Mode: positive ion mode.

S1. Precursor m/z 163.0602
peak 56.9655 32
peak 57.0342 31 C3H5O+ (loss of C3H6O4)
peak 61.0291 25 C2H5O2+ (loss of C4H6O3)
peak 67.0548 21 C5H7+ (loss of CH4O5)
peak 69.0340 76 C4H5O+ (loss of C2H6O4)
peak 71.0497 33 C4H7O+ (loss of C2H4O4)
peak 79.0547 28
peak 80.9455 27
peak 81.0340 41 C5H5O+ (loss of CH6O4)
peak 81.0703 24
peak 83.0132 23 C4H3O2+ (loss of C2H8O3)
peak 83.0495 25 C5H7O+ (loss of CH4O4)
peak 84.0448 23
peak 84.9601 100
peak 85.0288 92 C4H5O2+ (loss of C2H6O3)
peak 91.0546 41
peak 93.0702 24
peak 99.0444 69 C5H7O2+ (loss of CH2O2 + H2O)
peak 103.0392 45 C4H7O3+ (loss of C2H4O2)
peak 105.0702 26
peak 116.0706 23
peak 116.9657 37
peak 117.0547 68 C5H9O3+ (loss of CH2O2)
peak 118.0654 25
peak 127.0391 32 C6H7O3+ (loss of 2 H2O)
peak 139.9820 62
peak 144.0652 22
peak 145.0494 77 C6H9O4+ (loss of H2O)
Interpretation: The ion is C6H11O5+. Retention 1.4 min.

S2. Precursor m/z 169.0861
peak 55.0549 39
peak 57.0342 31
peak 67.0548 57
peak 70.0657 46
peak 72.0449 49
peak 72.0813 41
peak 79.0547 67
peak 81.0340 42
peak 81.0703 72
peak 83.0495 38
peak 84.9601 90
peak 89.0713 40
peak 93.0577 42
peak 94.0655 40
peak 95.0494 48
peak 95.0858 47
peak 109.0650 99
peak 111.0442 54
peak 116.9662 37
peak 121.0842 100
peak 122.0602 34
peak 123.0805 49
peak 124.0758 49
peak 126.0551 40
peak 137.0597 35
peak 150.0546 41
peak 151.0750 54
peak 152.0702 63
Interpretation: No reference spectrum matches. Formula: undetermined. Neutral losses: H2O to 151.0750, CH2O2 to 123.0805, CH4S to 121.0842, C2H4O2 to 109.0650. By mass alone: 95.0858 C7H11+, 95.0494 C6H7O+, 94.0655 C6H8N+, 89.0713 C3H9N2O+, 83.0495 C5H7O+, 81.0703 C6H9+, 81.0340 C5H5O+, 79.0547 C6H7+, 67.0548 C5H7+, 57.0342 C3H5O+, 55.0549 C4H7+. Retention 1.4 min.

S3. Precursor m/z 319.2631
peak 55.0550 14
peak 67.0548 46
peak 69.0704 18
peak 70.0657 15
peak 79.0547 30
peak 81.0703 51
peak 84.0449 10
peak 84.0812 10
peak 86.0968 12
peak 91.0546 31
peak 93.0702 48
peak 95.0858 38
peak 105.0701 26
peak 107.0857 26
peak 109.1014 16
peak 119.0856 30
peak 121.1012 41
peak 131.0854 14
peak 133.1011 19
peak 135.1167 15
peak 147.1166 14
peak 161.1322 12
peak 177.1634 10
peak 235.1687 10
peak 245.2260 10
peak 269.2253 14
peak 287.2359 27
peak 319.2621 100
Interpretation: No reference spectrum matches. Formula: undetermined. By mass alone: 161.1322 C12H17+, 147.1166 C11H15+, 135.1167 C10H15+, 133.1011 C10H13+, 131.0854 C10H11+, 121.1012 C9H13+, 119.0856 C9H11+, 109.1014 C8H13+, 107.0857 C8H11+, 105.0701 C8H9+, 95.0858 C7H11+, 93.0702 C7H9+, 91.0546 C7H7+, 86.0968 C5H12N+, 84.0812 C5H10N+, 84.0449 C4H6NO+, 81.0703 C6H9+, 79.0547 C6H7+, 70.0657 C4H8N+, 69.0704 C5H9+, 67.0548 C5H7+, 55.0550 C4H7+. Possible markers: 91.0546 (benzyl or tropylium), 86.0968 (leucine or isoleucine immonium), 84.0812 (lysine or pipecolate immonium). Retention 1.4 min.

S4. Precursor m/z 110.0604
peak 53.0393 5 C4H5+ (loss of C2H3NO)
peak 55.0186 4 C3H3O+ (loss of C3H5N)
peak 55.0549 11 C4H7+ (loss of C2HNO)
peak 56.9654 3
peak 65.0392 5 C5H5+ (loss of CH3NO)
peak 67.0424 2
peak 67.0548 10 C5H7+ (loss of HNCO)
peak 68.0500 7 C4H6N+ (loss of C2H2O)
peak 77.9992 2
peak 79.0547 4
peak 80.0500 3 C5H6N+ (loss of CH2O)
peak 81.0340 9 C5H5O+ (loss of CH3N)
peak 81.0703 5
peak 82.0530 5
peak 82.0656 13 C5H8N+ (loss of CO)
peak 83.0496 11 C5H7O+ (loss of HCN)
peak 83.0607 8
peak 84.0155 2
peak 84.0449 2 C4H6NO+ (loss of C2H2)
peak 84.0812 3
peak 87.0044 18
peak 88.0046 7
peak 89.0024 2
peak 91.0549 2
peak 93.0703 2
peak 96.0096 3
peak 97.0098 6
peak 110.0602 100 C6H8NO+ (precursor)
Interpretation: Ion C6H8NO+, likely [M+H]+ of C6H7NO; structure open. This scan alone may not settle the call. Retention 1.4 min.
Chance of each structure for C6H7NO [M+H]+: 5% 2-aminophenol, Nc1ccccc1O; 4% 2-methyl-4-oxopent-2-enenitrile, CC(=O)C=C(C)C#N; 3% 3-oxocyclopentanecarbonitrile, N#CC1CCC(=O)C1; 88% something else

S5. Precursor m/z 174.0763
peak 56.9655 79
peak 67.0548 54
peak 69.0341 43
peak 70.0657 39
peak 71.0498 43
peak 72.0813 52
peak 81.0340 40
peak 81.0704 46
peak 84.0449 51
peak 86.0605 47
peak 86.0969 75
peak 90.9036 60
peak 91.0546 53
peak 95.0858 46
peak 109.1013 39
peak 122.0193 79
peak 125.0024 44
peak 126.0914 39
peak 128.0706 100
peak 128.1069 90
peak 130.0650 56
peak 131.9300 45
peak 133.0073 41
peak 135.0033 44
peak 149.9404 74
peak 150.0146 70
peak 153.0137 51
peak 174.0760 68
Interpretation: Best ion formula, uncertain: C7H12NO4+. This scan alone may not settle the call. Retention 1.4 min.

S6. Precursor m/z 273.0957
peak 55.0549 9 C4H7+
peak 56.9655 5
peak 57.0706 15 C4H9+
peak 67.0548 6 C5H7+
peak 68.0501 4 C4H6N+
peak 69.0705 10 C5H9+
peak 70.0657 19 C4H8N+
peak 71.0498 3 C4H7O+
peak 71.0862 6 C5H11+
peak 72.0813 14 C4H10N+
peak 79.0548 5 C6H7+ (loss of C5H7N4NaO3)
peak 81.0703 9 C6H9+ (loss of C5H5N4NaO3)
peak 83.0859 5 C6H11+ (loss of C5H3N4NaO3)
peak 84.0448 6 C4H6NO+ (loss of C7H8N3NaO2)
peak 84.0813 10 C5H10N+ (loss of C6H4N3NaO3)
peak 84.9601 5
peak 85.0288 5 C4H5O2+ (loss of C7H9N4NaO)
peak 86.0969 13 C5H12N+ (loss of C6H2N3NaO3)
peak 93.0703 5 C7H9+ (loss of C4H5N4NaO3)
peak 95.0858 6 C7H11+ (loss of C4H3N4NaO3)
peak 103.0756 6 C5H11O2+ (loss of C6H3N4NaO)
peak 105.0702 4 C8H9+ (loss of C3H5N4NaO3)
peak 129.1022 5
peak 137.0592 4 C8H9O2+ (loss of C3H5N4NaO)
peak 155.0700 5 C8H11O3+ (loss of C3H3N4Na)
peak 254.1016 4
peak 271.2625 30
peak 273.0952 100 C11H14N4NaO3+ (precursor)
Interpretation: Best ion formula, uncertain: C11H14N4NaO3+. Another ion of the same compound would help confirm this. Retention 1.4 min.

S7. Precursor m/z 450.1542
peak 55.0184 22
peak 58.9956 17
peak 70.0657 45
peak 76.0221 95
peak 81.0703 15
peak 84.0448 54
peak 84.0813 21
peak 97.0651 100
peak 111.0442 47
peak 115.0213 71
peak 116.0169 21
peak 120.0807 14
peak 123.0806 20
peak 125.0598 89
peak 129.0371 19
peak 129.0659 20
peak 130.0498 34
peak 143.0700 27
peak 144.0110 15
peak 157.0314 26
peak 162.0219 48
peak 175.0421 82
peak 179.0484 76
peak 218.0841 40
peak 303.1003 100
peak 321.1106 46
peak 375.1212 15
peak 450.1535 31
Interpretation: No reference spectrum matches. Formula candidates: C20H29NNaO7S+ 0.08. By mass alone: 130.0498 C5H8NO3+, 129.0659 C5H9N2O2+, 120.0807 C8H10N+, 97.0651 C6H9O+, 84.0813 C5H10N+, 84.0448 C4H6NO+, 81.0703 C6H9+, 70.0657 C4H8N+, 55.0184 C3H3O+. Possible markers: 84.0813 (lysine or pipecolate immonium), 84.0448 (glutamate or glutamine fragment), 70.0657 (proline immonium). Retention 1.4 min.

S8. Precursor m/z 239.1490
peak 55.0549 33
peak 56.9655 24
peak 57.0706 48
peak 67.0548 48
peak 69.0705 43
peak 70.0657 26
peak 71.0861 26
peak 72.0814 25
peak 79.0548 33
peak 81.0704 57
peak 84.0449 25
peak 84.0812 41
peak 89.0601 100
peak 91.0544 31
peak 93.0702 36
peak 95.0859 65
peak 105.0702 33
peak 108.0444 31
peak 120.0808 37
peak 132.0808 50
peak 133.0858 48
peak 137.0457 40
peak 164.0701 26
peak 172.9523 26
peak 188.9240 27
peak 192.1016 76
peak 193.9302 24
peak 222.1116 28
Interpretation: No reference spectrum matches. Formula: undetermined. By mass alone: 132.0808 C9H10N+, 120.0808 C8H10N+, 89.0601 C4H9O2+, 84.0812 C5H10N+, 84.0449 C4H6NO+, 72.0814 C4H10N+, 71.0861 C5H11+, 70.0657 C4H8N+, 69.0705 C5H9+, 67.0548 C5H7+, 57.0706 C4H9+, 55.0549 C4H7+. Possible markers: 120.0808 (phenylalanine immonium), 89.0601 (polyethylene glycol unit), 84.0812 (lysine or pipecolate immonium). Retention 1.4 min.

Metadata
Sample origin: Mus musculus
Instrument: Q Exactive Plus
Strain: C3H/HeJ
Time: 17 days after infection
Method: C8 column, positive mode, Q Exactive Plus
Treatment: infected, benznidazole
Material: liver
Health: acute Chagas disease
Study: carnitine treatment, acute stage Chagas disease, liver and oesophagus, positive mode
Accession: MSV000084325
